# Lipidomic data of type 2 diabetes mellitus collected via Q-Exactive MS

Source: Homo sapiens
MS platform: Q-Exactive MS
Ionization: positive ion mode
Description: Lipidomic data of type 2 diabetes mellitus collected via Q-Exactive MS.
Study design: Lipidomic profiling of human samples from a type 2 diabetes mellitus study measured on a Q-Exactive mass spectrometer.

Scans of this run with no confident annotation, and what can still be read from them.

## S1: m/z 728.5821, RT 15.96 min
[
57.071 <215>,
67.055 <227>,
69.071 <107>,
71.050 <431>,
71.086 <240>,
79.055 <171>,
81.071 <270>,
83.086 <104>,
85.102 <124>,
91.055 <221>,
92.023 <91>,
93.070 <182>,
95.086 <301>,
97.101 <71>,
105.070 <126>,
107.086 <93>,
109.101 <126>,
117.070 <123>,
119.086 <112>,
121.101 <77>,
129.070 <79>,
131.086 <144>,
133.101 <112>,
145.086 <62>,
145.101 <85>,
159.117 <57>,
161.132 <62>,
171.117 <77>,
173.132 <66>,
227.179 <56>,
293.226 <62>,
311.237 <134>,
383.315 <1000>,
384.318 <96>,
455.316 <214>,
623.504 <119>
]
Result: Ion formula probably C45H78NO6+. Confidence 0.61.
Peak formulas, by exact mass: 57.071 C4H9+ | 67.055 C5H7+ | 69.071 C5H9+ | 71.050 C4H7O+ | 71.086 C5H11+ | 79.055 C6H7+ | 81.071 C6H9+ | 83.086 C6H11+ | 85.102 C6H13+ | 91.055 C7H7+ | 93.070 C7H9+ | 95.086 C7H11+ | 97.101 C7H13+ | 105.070 C8H9+ | 107.086 C8H11+ | 109.101 C8H13+ | 117.070 C9H9+ | 119.086 C9H11+ | 121.101 C9H13+ | 129.070 C10H9+ | 131.086 C10H11+ | 133.101 C10H13+ | 145.086 C7H13O3+ | 145.101 C11H13+ | 159.117 C12H15+ | 161.132 C12H17+ | 171.117 C13H15+ | 173.132 C13H17+ | 227.179 C17H23+ | 455.316 C29H43O4+ | 623.504 C41H67O4+

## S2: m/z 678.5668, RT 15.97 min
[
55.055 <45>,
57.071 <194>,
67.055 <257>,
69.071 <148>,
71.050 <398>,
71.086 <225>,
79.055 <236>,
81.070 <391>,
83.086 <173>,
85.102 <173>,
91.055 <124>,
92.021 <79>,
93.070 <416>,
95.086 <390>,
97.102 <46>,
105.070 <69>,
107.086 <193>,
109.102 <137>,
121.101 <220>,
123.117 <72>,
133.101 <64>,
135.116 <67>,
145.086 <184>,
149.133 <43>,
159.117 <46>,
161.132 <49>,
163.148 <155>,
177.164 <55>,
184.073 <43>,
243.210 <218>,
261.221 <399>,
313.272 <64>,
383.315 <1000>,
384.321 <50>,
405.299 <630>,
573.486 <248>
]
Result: The ion is C41H76NO6+. Confidence 0.98.
Peak formulas, by exact mass: 55.055 C4H7+ | 57.071 C4H9+ | 67.055 C5H7+ | 69.071 C5H9+ | 71.050 C4H7O+ | 71.086 C5H11+ | 79.055 C6H7+ | 81.070 C6H9+ | 83.086 C6H11+ | 85.102 C6H13+ | 91.055 C7H7+ | 93.070 C7H9+ | 95.086 C7H11+ | 97.102 C7H13+ | 105.070 C8H9+ | 107.086 C8H11+ | 109.102 C8H13+ | 121.101 C9H13+ | 123.117 C9H15+ | 133.101 C10H13+ | 135.116 C10H15+ | 145.086 C7H13O3+ | 149.133 C11H17+ | 159.117 C12H15+ | 161.132 C12H17+ | 163.148 C12H19+ | 177.164 C13H21+

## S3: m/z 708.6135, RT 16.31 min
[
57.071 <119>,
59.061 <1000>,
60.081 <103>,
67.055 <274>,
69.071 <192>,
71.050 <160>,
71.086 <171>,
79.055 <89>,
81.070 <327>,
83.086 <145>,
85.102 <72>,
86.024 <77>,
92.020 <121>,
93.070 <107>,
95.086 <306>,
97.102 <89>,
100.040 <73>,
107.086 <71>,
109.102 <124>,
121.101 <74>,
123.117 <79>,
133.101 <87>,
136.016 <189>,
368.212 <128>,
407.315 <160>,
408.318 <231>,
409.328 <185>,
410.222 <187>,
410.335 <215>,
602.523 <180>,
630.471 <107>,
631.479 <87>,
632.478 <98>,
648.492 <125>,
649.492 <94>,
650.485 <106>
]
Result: Low-mass fragments fit 133.101 C10H13+, 123.117 C9H15+, 121.101 C9H13+, 109.102 C8H13+, 107.086 C8H11+, 100.040 C4H6NO2+, 97.102 C7H13+, 95.086 C7H11+, 93.070 C7H9+, 86.024 C3H4NO2+, 85.102 C6H13+, 83.086 C6H11+, 81.070 C6H9+, 79.055 C6H7+, 71.086 C5H11+, 71.050 C4H7O+, 69.071 C5H9+.

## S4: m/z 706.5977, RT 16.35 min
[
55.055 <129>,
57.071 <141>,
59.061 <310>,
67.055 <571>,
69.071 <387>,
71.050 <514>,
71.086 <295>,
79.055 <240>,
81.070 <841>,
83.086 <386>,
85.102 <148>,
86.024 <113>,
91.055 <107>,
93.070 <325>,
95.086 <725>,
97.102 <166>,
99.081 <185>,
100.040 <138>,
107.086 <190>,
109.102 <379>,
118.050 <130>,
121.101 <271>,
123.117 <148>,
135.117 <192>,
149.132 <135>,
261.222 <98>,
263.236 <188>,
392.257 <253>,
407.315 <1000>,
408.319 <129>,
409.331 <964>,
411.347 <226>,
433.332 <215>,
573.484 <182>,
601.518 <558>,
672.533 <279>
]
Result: The ion is C43H80NO6+. Likely class: Glycerolipids. Confidence 0.94.
Peak formulas, by exact mass: 55.055 C4H7+ | 57.071 C4H9+ | 67.055 C5H7+ | 69.071 C5H9+ | 71.050 C4H7O+ | 71.086 C5H11+ | 79.055 C6H7+ | 81.070 C6H9+ | 83.086 C6H11+ | 85.102 C6H13+ | 91.055 C7H7+ | 93.070 C7H9+ | 95.086 C7H11+ | 97.102 C7H13+ | 99.081 C6H11O+ | 107.086 C8H11+ | 109.102 C8H13+ | 121.101 C9H13+ | 123.117 C9H15+ | 135.117 C10H15+ | 149.132 C11H17+ | 261.222 C18H29O+ | 392.257 C23H36O5+• | 411.347 C25H47O4+ | 433.332 C27H45O4+

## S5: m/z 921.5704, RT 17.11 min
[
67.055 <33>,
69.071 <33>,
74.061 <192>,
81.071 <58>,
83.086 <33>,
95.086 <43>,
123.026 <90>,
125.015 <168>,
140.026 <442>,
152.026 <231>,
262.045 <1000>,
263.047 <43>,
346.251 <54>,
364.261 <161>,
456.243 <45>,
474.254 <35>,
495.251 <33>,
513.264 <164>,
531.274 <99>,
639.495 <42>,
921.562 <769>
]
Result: Low-mass fragments fit 81.071 C6H9+, 74.061 C3H8NO+.

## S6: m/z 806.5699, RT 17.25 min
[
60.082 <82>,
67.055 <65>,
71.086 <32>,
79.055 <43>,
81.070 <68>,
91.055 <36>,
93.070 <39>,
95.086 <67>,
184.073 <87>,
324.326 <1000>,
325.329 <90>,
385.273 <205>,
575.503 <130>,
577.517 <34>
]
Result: The ion is C46H81NO8P+.

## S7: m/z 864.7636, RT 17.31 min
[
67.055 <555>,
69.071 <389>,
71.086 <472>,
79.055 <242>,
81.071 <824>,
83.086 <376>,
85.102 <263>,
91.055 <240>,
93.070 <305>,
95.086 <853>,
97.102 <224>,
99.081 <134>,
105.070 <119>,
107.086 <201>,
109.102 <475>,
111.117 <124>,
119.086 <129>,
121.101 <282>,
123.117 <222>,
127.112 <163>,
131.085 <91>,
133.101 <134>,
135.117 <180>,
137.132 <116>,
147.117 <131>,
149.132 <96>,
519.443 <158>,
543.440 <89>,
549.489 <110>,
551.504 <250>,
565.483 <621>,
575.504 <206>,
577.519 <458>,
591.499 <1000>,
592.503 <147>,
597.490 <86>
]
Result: Ion formula probably C53H102NO7+.
Peak formulas, by exact mass: 67.055 C5H7+ | 69.071 C5H9+ | 71.086 C5H11+ | 79.055 C6H7+ | 81.071 C6H9+ | 83.086 C6H11+ | 85.102 C6H13+ | 91.055 C7H7+ | 93.070 C7H9+ | 95.086 C7H11+ | 97.102 C7H13+ | 99.081 C6H11O+ | 105.070 C8H9+ | 107.086 C8H11+ | 109.102 C8H13+ | 111.117 C8H15+ | 119.086 C9H11+ | 121.101 C9H13+ | 123.117 C9H15+ | 127.112 C8H15O+ | 131.085 C10H11+ | 133.101 C10H13+ | 135.117 C10H15+ | 137.132 C10H17+ | 147.117 C11H15+ | 149.132 C11H17+ | 519.443 C33H59O4+ | 549.489 C35H65O4+ | 551.504 C35H67O4+ | 565.483 C35H65O5+ | 575.504 C37H67O4+ | 577.519 C37H69O4+ | 591.499 C37H67O5+

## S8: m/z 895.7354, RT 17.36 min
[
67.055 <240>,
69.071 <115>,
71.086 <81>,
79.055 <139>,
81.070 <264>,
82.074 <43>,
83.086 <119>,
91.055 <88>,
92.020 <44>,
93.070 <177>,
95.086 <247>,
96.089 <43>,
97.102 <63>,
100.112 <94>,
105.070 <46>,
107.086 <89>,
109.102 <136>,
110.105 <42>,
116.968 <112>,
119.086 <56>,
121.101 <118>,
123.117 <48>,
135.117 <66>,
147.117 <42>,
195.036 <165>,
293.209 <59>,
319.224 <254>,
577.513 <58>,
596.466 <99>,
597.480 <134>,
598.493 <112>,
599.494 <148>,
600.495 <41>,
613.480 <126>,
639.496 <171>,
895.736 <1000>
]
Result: Ion formula probably C55H100NaO7+.
Peak formulas, by exact mass: 67.055 C5H7+ | 69.071 C5H9+ | 71.086 C5H11+ | 79.055 C6H7+ | 81.070 C6H9+ | 83.086 C6H11+ | 91.055 C7H7+ | 93.070 C7H9+ | 95.086 C7H11+ | 97.102 C7H13+ | 105.070 C8H9+ | 107.086 C8H11+ | 109.102 C8H13+ | 119.086 C9H11+ | 121.101 C9H13+ | 123.117 C9H15+ | 135.117 C10H15+ | 147.117 C11H15+ | 293.209 C16H30NaO3+ | 596.466 C35H64O7+• | 598.493 C37H67NaO4+• | 639.496 C39H68NaO5+ | 895.736 C55H100NaO7+ (precursor)

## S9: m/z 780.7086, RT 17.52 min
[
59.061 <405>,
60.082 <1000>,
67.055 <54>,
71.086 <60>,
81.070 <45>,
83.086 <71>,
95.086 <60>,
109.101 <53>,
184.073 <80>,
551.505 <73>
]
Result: Low-mass fragments fit 109.101 C8H13+, 95.086 C7H11+, 83.086 C6H11+, 71.086 C5H11+.

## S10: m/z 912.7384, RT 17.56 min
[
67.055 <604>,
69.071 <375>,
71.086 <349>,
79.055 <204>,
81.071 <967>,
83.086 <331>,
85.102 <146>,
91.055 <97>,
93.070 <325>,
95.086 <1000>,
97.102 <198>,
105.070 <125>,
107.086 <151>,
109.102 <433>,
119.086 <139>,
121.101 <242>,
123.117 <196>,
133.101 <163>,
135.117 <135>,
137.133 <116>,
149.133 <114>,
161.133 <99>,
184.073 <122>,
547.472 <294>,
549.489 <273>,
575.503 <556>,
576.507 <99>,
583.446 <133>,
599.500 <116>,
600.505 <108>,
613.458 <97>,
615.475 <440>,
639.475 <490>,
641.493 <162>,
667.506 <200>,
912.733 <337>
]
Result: Low-mass fragments fit 161.133 C12H17+, 149.133 C11H17+, 137.133 C10H17+, 133.101 C10H13+, 123.117 C9H15+, 121.101 C9H13+, 119.086 C9H11+, 109.102 C8H13+, 107.086 C8H11+, 105.070 C8H9+, 97.102 C7H13+, 95.086 C7H11+, 93.070 C7H9+, 91.055 C7H7+, 85.102 C6H13+, 83.086 C6H11+, 81.071 C6H9+, 79.055 C6H7+, 71.086 C5H11+.

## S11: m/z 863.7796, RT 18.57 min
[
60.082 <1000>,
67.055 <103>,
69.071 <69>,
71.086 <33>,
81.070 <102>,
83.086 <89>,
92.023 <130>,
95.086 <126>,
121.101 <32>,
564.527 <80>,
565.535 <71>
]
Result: Ion formula probably C53H103N2O6+. This ion alone may not settle the call. Confidence 0.52.
Peak formulas, by exact mass: 60.082 C3H10N+ | 67.055 C5H7+ | 69.071 C5H9+ | 81.070 C6H9+ | 83.086 C6H11+ | 95.086 C7H11+

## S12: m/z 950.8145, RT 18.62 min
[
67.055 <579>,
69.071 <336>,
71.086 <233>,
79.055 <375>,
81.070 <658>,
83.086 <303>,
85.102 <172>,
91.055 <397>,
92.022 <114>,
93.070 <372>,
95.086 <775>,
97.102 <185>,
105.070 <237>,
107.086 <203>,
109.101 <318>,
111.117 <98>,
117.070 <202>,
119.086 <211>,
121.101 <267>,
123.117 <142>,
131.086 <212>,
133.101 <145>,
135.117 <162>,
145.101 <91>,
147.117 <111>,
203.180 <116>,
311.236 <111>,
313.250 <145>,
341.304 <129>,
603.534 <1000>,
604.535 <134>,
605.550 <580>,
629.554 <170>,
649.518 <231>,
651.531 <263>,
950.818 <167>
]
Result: The ion is C61H108NO6+. Confidence 1.00.
Peak formulas, by exact mass: 67.055 C5H7+ | 69.071 C5H9+ | 71.086 C5H11+ | 79.055 C6H7+ | 81.070 C6H9+ | 83.086 C6H11+ | 85.102 C6H13+ | 91.055 C7H7+ | 93.070 C7H9+ | 95.086 C7H11+ | 97.102 C7H13+ | 105.070 C8H9+ | 107.086 C8H11+ | 109.101 C8H13+ | 111.117 C8H15+ | 117.070 C9H9+ | 119.086 C9H11+ | 121.101 C9H13+ | 123.117 C9H15+ | 131.086 C10H11+ | 133.101 C10H13+ | 135.117 C10H15+ | 145.101 C11H13+ | 147.117 C11H15+ | 203.180 C15H23+ | 629.554 C44H71NO+• | 950.818 C61H108NO6+ (precursor)

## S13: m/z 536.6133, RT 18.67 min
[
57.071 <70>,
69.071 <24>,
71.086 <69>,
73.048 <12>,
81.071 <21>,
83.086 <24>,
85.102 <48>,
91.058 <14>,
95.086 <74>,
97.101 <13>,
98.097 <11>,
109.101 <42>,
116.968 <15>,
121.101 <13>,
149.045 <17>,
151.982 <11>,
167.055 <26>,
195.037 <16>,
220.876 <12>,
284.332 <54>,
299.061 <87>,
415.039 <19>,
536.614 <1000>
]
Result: C37H78N+; most likely C37H77N as [M+H]+. No structure assigned.

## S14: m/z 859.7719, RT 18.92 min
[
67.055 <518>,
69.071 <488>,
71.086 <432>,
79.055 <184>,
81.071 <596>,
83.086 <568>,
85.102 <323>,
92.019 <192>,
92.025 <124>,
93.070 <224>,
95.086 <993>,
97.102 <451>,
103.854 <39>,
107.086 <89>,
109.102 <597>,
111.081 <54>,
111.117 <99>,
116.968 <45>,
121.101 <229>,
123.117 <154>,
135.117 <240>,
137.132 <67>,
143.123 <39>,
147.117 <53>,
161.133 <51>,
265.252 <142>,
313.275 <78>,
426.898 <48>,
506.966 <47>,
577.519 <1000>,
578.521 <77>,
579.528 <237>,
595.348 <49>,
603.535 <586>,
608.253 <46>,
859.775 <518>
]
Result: The ion is C55H103O6+. Confidence 0.99.
Peak formulas, by exact mass: 67.055 C5H7+ | 69.071 C5H9+ | 71.086 C5H11+ | 79.055 C6H7+ | 81.071 C6H9+ | 83.086 C6H11+ | 85.102 C6H13+ | 93.070 C7H9+ | 95.086 C7H11+ | 97.102 C7H13+ | 107.086 C8H11+ | 109.102 C8H13+ | 111.081 C7H11O+ | 111.117 C8H15+ | 121.101 C9H13+ | 123.117 C9H15+ | 135.117 C10H15+ | 137.132 C10H17+ | 147.117 C11H15+ | 161.133 C12H17+ | 313.275 C19H37O3+ | 603.535 C39H71O4+ | 859.775 C55H103O6+ (precursor)

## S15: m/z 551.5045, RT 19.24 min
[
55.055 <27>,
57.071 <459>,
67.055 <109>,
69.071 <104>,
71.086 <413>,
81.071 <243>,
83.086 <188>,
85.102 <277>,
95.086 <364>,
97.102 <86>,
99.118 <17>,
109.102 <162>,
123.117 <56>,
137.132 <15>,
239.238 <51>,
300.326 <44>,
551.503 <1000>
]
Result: Ion formula probably C35H67O4+.
Peak formulas, by exact mass: 55.055 C4H7+ | 57.071 C4H9+ | 67.055 C5H7+ | 69.071 C5H9+ | 71.086 C5H11+ | 81.071 C6H9+ | 83.086 C6H11+ | 85.102 C6H13+ | 95.086 C7H11+ | 97.102 C7H13+ | 109.102 C8H13+ | 123.117 C9H15+ | 239.238 C16H31O+ | 551.503 C35H67O4+ (precursor)

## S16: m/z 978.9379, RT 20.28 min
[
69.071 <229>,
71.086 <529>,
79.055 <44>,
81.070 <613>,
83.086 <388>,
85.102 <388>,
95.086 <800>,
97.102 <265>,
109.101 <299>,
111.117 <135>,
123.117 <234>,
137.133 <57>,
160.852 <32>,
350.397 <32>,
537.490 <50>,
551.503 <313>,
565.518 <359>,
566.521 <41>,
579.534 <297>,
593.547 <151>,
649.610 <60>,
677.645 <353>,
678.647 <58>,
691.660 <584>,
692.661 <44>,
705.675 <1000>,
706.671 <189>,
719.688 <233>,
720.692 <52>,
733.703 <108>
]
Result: The ion is C62H124NO6+. Likely class: Glycerolipids. Confidence 0.98.
Peak formulas, by exact mass: 69.071 C5H9+ | 71.086 C5H11+ | 79.055 C6H7+ | 81.070 C6H9+ | 83.086 C6H11+ | 85.102 C6H13+ | 95.086 C7H11+ | 97.102 C7H13+ | 109.101 C8H13+ | 111.117 C8H15+ | 123.117 C9H15+ | 137.133 C10H17+ | 677.645 C44H85O4+ | 691.660 C45H87O4+ | 706.671 C45H88NO4+

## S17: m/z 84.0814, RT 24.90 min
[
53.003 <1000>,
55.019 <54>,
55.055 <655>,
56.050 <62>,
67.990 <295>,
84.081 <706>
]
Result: Ion formula probably C5H10N+.
